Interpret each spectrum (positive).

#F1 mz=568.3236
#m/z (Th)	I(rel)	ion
79.0541	66	C6H7+
86.0963	509	C5H12N+
91.0546	44	C7H7+
98.9834	23
104.1073	238	C5H14NO+
124.9992	288	C2H6O4P+
184.0735	999
185.0759	37
258.1133	24
412.2145	20
550.3133	22
552.3333	36
566.2996	20
568.3239	126	C26H51NO10P+ precursor
A weak lead: PC 18:1;O2, C26H50NO10P, [M+H]+. Elutes at 2.7 min.

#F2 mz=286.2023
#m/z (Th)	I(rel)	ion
77.0682	137
79.0533	160	C6H7+
83.0855	58	C6H11+
84.0830	93
85.0292	999	C4H5O2+
91.0547	79	C7H7+
103.0424	109
110.0066	109
111.0429	60	C6H7O2+
119.0866	86	C9H11+
120.0436	90	C7H6NO+
122.0278	137
123.0425	67	C7H7O2+
126.0535	70	C6H8NO2+
133.0633	58	C9H9O+
135.0816	146	C9H11O+
144.0632	76
149.0264	151
150.0251	81
161.0517	60
227.1290	88	C12H19O4+
286.2025	118	C15H28NO4+ precursor
Ion formula probably C15H28NO4+. Elutes at 2.6 min.

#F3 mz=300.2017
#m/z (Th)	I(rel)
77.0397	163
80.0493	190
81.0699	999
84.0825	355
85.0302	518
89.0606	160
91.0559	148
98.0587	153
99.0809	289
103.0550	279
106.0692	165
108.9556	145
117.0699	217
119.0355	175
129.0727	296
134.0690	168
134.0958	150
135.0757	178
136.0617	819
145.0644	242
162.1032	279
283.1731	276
Precursor loses NH3 to 283.1731. Small ions: 117.0699 C9H9+, 89.0606 C4H9O2+, 81.0699 C6H9+. Possible markers: 89.0606 (polyethylene glycol unit). No formula scored well. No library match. Elutes at 2.4 min.

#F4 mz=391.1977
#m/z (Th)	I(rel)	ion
79.0547	52	C6H7+
81.0329	121	C5H5O+
83.0499	860	C5H7O+
91.0555	96	C7H7+
101.0592	768	C5H9O2+
107.0502	177	C7H7O+
111.0439	640	C6H7O2+
112.0478	86
117.0692	82	C9H9+
119.0864	72	C9H11+
123.0775	51
128.0652	62
129.0565	214
130.0587	74
135.0824	56
145.0661	67
167.0847	148	C13H11+
169.0852	125	C9H13O3+
187.0968	999	C9H15O4+
188.0966	51
245.1373	127	C12H21O5+
373.1861	116	C18H29O8+
Ion formula probably C18H31O9+. This ion alone may not settle the call. Elutes at 2.8 min.

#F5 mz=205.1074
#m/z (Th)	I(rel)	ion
79.0541	106	C6H7+
81.0697	205	C6H9+
82.0289	92
83.0489	800	C5H7O+
84.0529	134
85.0273	212	C4H5O2+
91.0539	201	C7H7+
92.0612	104
95.0496	143	C6H7O+
95.0842	115	C7H11+
101.0602	999	C5H9O2+
106.0675	150
111.0434	401	C6H7O2+
112.0227	97
113.0631	85
118.0488	83
129.0541	328	C6H9O3+
131.0845	134
132.0809	125
133.0623	134
187.1018	161
188.0940	113
Ion formula probably C9H17O5+. Elutes at 2.5 min.

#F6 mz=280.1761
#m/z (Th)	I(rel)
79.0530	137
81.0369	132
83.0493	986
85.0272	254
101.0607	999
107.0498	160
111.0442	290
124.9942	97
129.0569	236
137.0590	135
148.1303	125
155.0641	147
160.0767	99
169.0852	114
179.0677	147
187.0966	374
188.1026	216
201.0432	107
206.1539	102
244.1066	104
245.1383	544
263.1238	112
Precursor loses H2O + NH3 to 245.1383. Formula candidates: C12H26NO6+ (71% of fragment height). If C12H26NO6+: fragments: 245.1383 C12H21O5+, 187.0966 C9H15O4+, 169.0852 C9H13O3+, 137.0590 C8H9O2+, 111.0442 C6H7O2+, 107.0498 C7H7O+, 101.0607 C5H9O2+, 85.0272 C4H5O2+, 83.0493 C5H7O+, 79.0530 C6H7+. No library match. Elutes at 2.5 min.

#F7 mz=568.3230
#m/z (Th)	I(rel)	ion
86.0967	499	C5H12N+
98.9856	54	H4O4P+
104.1069	297	C5H14NO+
124.9996	359	C2H6O4P+
166.0628	25
184.0738	999
185.0778	70
568.3249	111	C26H51NO10P+ precursor
A weak lead: PC 18:1;O2, C26H50NO10P, [M+H]+. Elutes at 2.7 min.

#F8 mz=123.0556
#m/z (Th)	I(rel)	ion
78.0321	88	C5H4N+
80.0500	920	C5H6N+
96.0453	145	C5H6NO+
99.9521	42
106.0281	77	C6H4NO+
123.0553	999	C6H7N2O+ precursor
Likely Nicotinamide, NC(=O)c1cccnc1 (C6H6N2O, [M+H]+). Elutes at 2.5 min.
Chance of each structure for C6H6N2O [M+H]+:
- Nicotinamide, NC(=O)c1cccnc1 90%
- none of these 10%

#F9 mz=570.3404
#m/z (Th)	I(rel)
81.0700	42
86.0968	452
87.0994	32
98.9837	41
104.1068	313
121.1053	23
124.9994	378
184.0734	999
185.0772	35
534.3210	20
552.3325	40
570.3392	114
Small ions: 104.1068 C5H14NO+, 86.0968 C5H12N+. Possible markers: 104.1068 (choline). Formula candidates: C31H49NNaO7+ (94% of fragment height). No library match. Elutes at 2.6 min.

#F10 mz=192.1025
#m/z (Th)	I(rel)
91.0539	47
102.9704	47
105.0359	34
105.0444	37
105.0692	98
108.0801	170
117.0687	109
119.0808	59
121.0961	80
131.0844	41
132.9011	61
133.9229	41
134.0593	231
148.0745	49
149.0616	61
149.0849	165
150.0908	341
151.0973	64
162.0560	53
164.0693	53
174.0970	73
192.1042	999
Precursor loses C2H4 to 164.0693, C2H2O to 150.0908, C2H5NO2 to 117.0687. Formula candidates: C11H14NO2+ (60% of fragment height). Top candidate: [M+H]+ of C11H13NO2. If C11H14NO2+: fragment formulas: 164.0693 C9H10NO2+, 162.0560 C9H8NO2+, 150.0908 C9H12NO+, 148.0745 C9H10NO+, 134.0593 C8H8NO+, 131.0844 C10H11+, 117.0687 C9H9+, 108.0801 C7H10N+, 105.0692 C8H9+, 91.0539 C7H7+. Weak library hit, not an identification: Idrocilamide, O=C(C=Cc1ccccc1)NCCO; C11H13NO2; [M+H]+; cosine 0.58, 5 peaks. Elutes at 2.5 min.

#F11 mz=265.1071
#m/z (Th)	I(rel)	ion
79.0146	66
79.0590	95
81.0706	50	C6H9+
91.0525	124	C7H7+
93.0672	47
121.0374	275
122.0350	74
129.0697	45	C10H9+
131.0876	41
149.0226	999	C8H5O3+
149.0673	25
150.0282	95
155.0579	72
159.0455	74
177.0181	68	C9H5O4+
246.1852	87
263.2078	45
Ion formula probably C14H17O5+. A better scan would help confirm this. Elutes at 2.6 min.

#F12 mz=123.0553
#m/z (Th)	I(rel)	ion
78.0343	151	C5H4N+
79.0416	17
80.0500	521	C5H6N+
81.0282	15
81.0523	31
91.0541	15
95.0551	16
96.0454	126	C5H6NO+
119.0624	17
123.0552	999	C6H7N2O+ precursor
Likely Nicotinamide, NC(=O)c1cccnc1 (C6H6N2O, [M+H]+). Elutes at 2.5 min.
Chance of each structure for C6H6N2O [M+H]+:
- Nicotinamide, NC(=O)c1cccnc1 90%
- none of these 10%

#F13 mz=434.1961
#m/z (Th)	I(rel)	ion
76.0207	596	C2H6NS+
83.0865	233	C6H11+
84.0437	310	C4H6NO+
86.0945	151
86.9896	156	C3H3OS+
89.0033	221
91.0519	127
116.0163	355	C4H6NOS+
123.0793	149	C8H11O+
127.1127	255	C8H15O+
129.0688	175	C10H9+
142.0788	118
144.0103	170	C5H6NO2S+
145.0634	240
147.0791	135	C10H11O+
159.0848	999	C8H15OS+
162.0223	159	C5H8NO3S+
184.0422	139	C8H10NO2S+
187.0991	130
287.1408	125
305.1637	175
434.1941	195	C18H32N3O7S+ precursor
Ion C18H32N3O7S+, likely [M+H]+ of C18H31N3O7S; structure open. Class: Carboxylic acids and derivatives. A better scan would help confirm this. Elutes at 2.6 min.
Chance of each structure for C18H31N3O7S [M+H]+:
- CCCCCC(=O)CCSCC(NC(=O)CCC(N)C(=O)O)C(=O)NCC(=O)O (in silico) 13%
- CCCCCC(CC=O)SCC(NC(=O)CCC(N)C(=O)O)C(=O)NCC(=O)O 10%
- none of these 77%

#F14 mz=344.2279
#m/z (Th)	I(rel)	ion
79.0548	261	C6H7+
81.0701	297	C6H9+
84.0436	103
84.0812	140
85.0299	202	C4H5O2+
86.0976	170
89.0592	999	C4H9O2+
91.0554	269	C7H7+
105.0705	139	C8H9+
133.0876	361
134.0870	135
147.1226	109
149.0355	98
162.0594	111
177.1144	186
184.0688	100
187.0836	96
239.1481	162	C10H23O6+
270.1732	109
327.2030	596	C14H31O8+
328.2036	129
344.2308	144	C14H34NO8+ precursor
Ion formula probably C14H34NO8+. Elutes at 2.4 min.

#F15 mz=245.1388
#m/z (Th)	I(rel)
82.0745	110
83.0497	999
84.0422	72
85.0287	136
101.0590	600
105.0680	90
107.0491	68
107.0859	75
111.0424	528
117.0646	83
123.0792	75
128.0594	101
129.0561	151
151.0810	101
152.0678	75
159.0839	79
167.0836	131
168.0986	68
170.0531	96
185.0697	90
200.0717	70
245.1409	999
Small ions: 107.0859 C8H11+, 85.0287 C4H5O2+. Formula candidates: C13H17N4O+ (68% of fragment height). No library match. Elutes at 2.5 min.

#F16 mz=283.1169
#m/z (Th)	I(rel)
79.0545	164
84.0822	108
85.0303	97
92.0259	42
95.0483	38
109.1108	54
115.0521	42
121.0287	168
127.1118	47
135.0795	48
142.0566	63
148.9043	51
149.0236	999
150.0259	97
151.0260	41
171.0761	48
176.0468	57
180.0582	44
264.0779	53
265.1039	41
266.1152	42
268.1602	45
Small ions: 84.0822 C5H10N+, 79.0545 C6H7+. No formula scored well. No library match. Elutes at 2.6 min.

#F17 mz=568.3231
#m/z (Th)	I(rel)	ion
86.0961	535	C5H12N+
98.9824	37
104.1073	304	C5H14NO+
105.1112	33
124.9995	430	C2H6O4P+
129.0668	22
143.0117	26
166.0618	32
184.0737	999
185.0760	48
258.1111	32
550.3129	30
568.3193	163	C26H51NO10P+ precursor
A weak lead: PC 18:1;O2, C26H50NO10P, [M+H]+. Elutes at 2.7 min.

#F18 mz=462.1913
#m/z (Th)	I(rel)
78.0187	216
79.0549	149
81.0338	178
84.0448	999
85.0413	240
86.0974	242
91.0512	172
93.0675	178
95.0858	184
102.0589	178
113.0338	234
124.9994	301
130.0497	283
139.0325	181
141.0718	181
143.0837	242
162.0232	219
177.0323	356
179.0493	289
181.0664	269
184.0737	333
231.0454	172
Small ions: 130.0497 C5H8NO3+, 95.0858 C7H11+, 86.0974 C5H12N+, 84.0448 C4H6NO+, 79.0549 C6H7+. Possible markers: 84.0448 (glutamate or glutamine fragment). No formula scored well. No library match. Elutes at 2.6 min.

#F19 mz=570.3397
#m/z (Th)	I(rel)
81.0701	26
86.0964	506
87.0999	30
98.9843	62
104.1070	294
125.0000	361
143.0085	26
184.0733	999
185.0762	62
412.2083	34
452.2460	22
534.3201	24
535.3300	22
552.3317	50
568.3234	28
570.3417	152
Small ions: 104.1070 C5H14NO+, 86.0964 C5H12N+. Possible markers: 104.1070 (choline). Formula candidates: C31H49NNaO7+ (90% of fragment height). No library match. Elutes at 2.6 min.

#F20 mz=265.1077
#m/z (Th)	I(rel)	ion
79.0573	93
102.0501	88
105.0665	76
111.0435	64	C6H7O2+
119.0843	48	C9H11+
121.0294	255	C7H5O2+
143.0843	93	C11H11+
144.0834	83
149.0227	999	C8H5O3+
150.0267	219
173.0973	83	C12H13O+
187.1114	74	C13H15O+
200.9020	90
205.0865	76	C12H13O3+
207.0652	81	C11H11O4+
265.1112	67
Ion C14H17O5+, likely [M+H]+ of C14H16O5; structure open. Elutes at 2.6 min.

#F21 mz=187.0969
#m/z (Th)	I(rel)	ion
81.0338	62	C5H5O+
81.0668	93
83.0494	999	C5H7O+
84.0814	86
85.0485	67
90.9477	73
93.0370	62
95.0895	146
96.0504	103
97.9692	93
101.0580	224	C5H9O2+
102.0592	75
109.0670	144
111.0432	342	C6H7O2+
123.0766	84
127.0753	69	C7H11O2+
129.0534	250	C6H9O3+
141.0925	131
143.0730	153
168.0903	84
169.0860	127	C9H13O3+
187.0980	816	C9H15O4+ precursor
Ion C9H15O4+, likely [M+H]+ of C9H14O4; structure open. Elutes at 2.4 min.

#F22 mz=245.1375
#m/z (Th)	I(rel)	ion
83.0137	101	C4H3O2+
83.0480	999	C5H7O+
93.0737	149
95.0861	317	C7H11+
101.0602	589	C5H9O2+
105.0697	97	C8H9+
113.0487	145
117.0542	153	C5H9O3+
132.0530	123
133.0693	142
135.0763	123
137.0955	142	C9H13O+
148.0797	149
167.0814	104
172.0751	186
176.0461	145
181.0507	123
187.1011	250
198.0699	134
199.1184	101
228.1620	93
243.0755	138
Composition C12H21O5+; not identified further. A better scan would help confirm this. Elutes at 2.6 min.

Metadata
Source: Mus musculus
Acquired on: maXis
Material: heart tissue
Health: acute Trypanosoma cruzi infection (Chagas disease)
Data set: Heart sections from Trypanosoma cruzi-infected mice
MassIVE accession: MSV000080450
